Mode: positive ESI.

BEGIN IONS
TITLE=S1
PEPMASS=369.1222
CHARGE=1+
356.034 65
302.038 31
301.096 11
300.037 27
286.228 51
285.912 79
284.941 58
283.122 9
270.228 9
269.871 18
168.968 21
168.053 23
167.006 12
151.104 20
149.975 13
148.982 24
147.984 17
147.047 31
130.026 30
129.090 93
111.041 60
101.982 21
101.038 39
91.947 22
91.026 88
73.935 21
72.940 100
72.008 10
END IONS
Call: No formula scored well. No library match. RT 57.0 min.

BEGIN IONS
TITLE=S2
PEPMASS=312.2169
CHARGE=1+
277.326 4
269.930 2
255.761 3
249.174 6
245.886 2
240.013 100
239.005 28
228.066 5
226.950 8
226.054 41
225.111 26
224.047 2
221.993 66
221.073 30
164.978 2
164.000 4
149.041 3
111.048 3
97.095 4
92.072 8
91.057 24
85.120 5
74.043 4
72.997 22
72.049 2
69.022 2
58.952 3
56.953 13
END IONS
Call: Tentative composition C17H30NO4+. Much of the strong signal is not assigned to this ion. RT 57.0 min.

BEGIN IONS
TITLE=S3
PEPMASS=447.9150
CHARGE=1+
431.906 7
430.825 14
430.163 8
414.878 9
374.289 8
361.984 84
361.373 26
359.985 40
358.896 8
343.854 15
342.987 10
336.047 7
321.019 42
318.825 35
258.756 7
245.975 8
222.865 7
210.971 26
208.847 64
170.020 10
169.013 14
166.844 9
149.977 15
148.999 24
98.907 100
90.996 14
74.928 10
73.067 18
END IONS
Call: Likely inorganic or metal-containing ion. (p = 0.65). RT 57.0 min.

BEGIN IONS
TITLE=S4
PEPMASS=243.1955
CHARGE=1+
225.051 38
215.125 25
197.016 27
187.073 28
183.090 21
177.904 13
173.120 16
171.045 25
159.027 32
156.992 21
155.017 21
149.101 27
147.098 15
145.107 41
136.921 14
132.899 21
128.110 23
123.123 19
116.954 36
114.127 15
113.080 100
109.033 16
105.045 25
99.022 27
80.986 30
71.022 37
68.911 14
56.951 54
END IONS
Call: No formula scored well. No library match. RT 57.0 min.

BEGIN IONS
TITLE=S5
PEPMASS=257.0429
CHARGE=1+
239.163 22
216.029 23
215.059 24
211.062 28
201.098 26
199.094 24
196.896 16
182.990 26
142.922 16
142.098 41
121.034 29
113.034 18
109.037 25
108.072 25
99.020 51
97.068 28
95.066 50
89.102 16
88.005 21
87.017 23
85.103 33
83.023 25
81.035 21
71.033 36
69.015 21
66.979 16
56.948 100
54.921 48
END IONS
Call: No formula scored well. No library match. RT 57.0 min.

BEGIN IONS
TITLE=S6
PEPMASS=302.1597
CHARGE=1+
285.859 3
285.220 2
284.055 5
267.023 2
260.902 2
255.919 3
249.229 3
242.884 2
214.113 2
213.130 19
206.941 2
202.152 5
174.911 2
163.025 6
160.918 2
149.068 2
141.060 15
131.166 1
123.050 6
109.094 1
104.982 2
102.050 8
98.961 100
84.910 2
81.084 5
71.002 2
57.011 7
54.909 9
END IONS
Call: The ion is C14H24NO6+. This scan alone may not settle the call. Much of the strong signal is not assigned to this ion. RT 57.0 min.

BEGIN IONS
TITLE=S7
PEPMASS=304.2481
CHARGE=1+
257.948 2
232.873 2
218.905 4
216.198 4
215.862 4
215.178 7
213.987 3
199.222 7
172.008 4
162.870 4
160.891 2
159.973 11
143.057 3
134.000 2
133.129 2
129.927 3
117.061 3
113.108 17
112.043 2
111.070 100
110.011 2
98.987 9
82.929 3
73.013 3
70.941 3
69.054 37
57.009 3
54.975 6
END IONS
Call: The ion is C16H34NO4+. This scan alone may not settle the call. Much of the strong signal is not assigned to this ion. RT 57.0 min.

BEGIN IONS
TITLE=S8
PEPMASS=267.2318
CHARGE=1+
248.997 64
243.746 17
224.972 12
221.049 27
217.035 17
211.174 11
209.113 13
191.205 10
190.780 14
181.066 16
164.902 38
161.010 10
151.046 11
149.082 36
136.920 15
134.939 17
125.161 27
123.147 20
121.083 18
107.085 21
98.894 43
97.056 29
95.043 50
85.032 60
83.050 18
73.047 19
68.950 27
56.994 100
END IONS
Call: Tentative composition C17H31O2+. Much of the strong signal is not assigned to this ion. RT 57.0 min.

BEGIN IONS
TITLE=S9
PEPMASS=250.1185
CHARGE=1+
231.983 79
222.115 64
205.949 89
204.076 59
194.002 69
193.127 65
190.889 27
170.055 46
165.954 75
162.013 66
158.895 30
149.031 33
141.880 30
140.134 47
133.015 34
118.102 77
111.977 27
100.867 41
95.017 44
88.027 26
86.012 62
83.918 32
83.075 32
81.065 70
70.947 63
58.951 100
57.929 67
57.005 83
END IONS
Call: Neutral losses: C2H6O to 204.076. No formula scored well. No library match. RT 57.0 min.

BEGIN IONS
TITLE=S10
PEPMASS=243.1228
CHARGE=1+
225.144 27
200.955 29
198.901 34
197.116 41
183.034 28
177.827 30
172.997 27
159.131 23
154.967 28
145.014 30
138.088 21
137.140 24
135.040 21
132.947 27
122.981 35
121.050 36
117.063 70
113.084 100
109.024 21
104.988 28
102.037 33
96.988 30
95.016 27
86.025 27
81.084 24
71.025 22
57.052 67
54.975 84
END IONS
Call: Tentative composition C12H19O5+. This ion alone may not settle the call. Much of the strong signal is not assigned to this ion. RT 57.0 min.

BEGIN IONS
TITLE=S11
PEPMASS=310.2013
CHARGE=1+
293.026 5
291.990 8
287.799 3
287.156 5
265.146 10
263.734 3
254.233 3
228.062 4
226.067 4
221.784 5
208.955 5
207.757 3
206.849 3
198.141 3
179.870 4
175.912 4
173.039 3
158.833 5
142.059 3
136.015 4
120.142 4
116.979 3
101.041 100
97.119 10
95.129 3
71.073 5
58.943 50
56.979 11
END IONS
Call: Tentative composition C17H28NO4+. Much of the strong signal is not assigned to this ion. RT 57.0 min.

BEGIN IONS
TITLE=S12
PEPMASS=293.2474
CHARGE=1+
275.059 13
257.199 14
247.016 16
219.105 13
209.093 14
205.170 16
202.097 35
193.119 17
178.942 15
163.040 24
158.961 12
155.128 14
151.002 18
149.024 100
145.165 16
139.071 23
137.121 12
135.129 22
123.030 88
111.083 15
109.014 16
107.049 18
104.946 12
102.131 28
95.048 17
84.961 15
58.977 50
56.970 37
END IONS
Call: Tentative composition C19H33O2+. Much of the strong signal is not assigned to this ion. RT 57.0 min.

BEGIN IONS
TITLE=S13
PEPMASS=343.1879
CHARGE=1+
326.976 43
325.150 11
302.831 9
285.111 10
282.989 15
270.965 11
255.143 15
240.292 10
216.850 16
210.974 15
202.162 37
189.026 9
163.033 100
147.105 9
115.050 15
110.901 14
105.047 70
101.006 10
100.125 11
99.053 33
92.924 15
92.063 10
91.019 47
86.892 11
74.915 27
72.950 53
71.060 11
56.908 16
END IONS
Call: No formula scored well. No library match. RT 57.0 min.

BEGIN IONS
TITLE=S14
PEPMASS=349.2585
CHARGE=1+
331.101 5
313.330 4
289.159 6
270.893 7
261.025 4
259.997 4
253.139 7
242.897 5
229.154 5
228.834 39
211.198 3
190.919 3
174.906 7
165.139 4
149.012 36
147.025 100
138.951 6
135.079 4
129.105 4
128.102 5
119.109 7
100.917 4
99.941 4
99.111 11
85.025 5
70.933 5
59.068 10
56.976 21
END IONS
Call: Tentative composition C18H37O6+. This scan alone may not settle the call. Much of the strong signal is not assigned to this ion. RT 57.0 min.

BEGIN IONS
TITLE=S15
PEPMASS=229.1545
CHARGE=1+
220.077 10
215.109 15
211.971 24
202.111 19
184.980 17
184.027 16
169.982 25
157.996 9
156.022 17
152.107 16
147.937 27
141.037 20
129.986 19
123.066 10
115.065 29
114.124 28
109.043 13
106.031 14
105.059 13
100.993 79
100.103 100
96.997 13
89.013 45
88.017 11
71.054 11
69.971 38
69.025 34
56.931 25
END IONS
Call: Tentative composition C11H21N2O3+. This scan alone may not settle the call. Much of the strong signal is not assigned to this ion. RT 57.0 min.

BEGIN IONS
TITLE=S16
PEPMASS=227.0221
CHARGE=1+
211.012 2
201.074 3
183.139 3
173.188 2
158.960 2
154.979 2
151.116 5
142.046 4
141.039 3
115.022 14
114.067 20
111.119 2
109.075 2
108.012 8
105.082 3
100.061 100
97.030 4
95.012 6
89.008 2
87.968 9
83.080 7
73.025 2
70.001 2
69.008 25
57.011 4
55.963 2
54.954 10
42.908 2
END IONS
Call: No formula scored well. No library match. RT 57.0 min.

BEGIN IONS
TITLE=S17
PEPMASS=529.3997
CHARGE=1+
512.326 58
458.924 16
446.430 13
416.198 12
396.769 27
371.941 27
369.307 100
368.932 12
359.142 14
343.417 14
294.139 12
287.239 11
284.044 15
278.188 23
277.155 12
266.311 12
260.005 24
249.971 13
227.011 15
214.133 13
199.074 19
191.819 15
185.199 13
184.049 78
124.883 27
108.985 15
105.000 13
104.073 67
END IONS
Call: Tentative composition C32H53N2O4+. Much of the strong signal is not assigned to this ion. RT 57.0 min.

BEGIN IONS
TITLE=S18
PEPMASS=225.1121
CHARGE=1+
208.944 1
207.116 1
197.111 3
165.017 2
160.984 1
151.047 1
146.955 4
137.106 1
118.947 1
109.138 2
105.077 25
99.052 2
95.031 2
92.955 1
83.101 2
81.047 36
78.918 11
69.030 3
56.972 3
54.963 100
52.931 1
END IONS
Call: The ion is C12H17O4+. This scan alone may not settle the call. RT 57.0 min.

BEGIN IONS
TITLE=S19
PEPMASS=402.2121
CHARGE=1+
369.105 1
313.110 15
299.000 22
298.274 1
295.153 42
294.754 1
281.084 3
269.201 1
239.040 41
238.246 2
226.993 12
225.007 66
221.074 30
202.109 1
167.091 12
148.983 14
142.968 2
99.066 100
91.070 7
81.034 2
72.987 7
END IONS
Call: Likely siloxane background ion. This scan alone may not settle the call. (p = 0.93). RT 57.0 min.

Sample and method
Species: Homo sapiens
Acquired on: Orbitrap Eclipse
Method: MS/MS in quadrupole linear ion trap
Material: plasma (NIST SRM 1950 reference material)
Study: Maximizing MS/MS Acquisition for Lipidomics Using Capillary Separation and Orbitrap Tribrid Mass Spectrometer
Keywords: lipidomics, nanoLC, tribrid instrument
